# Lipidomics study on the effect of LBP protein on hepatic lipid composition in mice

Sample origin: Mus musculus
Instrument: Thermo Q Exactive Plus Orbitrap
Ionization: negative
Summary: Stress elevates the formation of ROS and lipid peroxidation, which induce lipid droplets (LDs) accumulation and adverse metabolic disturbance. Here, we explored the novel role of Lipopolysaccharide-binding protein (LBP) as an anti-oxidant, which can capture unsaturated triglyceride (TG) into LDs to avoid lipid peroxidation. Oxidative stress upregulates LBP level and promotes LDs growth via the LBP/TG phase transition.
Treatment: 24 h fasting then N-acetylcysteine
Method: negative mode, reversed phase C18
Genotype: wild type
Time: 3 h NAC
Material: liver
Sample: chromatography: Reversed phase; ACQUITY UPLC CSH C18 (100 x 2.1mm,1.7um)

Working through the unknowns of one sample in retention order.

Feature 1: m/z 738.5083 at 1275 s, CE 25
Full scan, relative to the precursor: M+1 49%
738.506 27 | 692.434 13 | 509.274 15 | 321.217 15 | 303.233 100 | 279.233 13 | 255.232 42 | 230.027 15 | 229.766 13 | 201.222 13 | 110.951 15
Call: Ion C41H73NO8P-, likely [M-H]- of C41H74NO8P; structure open. (p = 0.85).
Peak formulas, by exact mass: 738.506 C41H73NO8P- precursor; 303.233 C20H31O2-; 279.233 C18H31O2-; 255.232 C16H31O2-; 201.222 C13H29O-

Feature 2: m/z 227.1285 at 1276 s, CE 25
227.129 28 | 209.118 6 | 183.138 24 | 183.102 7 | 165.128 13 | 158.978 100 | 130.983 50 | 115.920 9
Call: Composition C12H19O4-; not identified further. Some main peaks are unassigned, so the spectrum may be mixed. The spectrum may be mixed.

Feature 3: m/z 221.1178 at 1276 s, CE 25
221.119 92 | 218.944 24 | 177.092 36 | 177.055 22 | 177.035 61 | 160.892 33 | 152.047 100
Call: Best ion formula, uncertain: C13H17O3-. A better scan would help confirm this. The spectrum may be mixed.
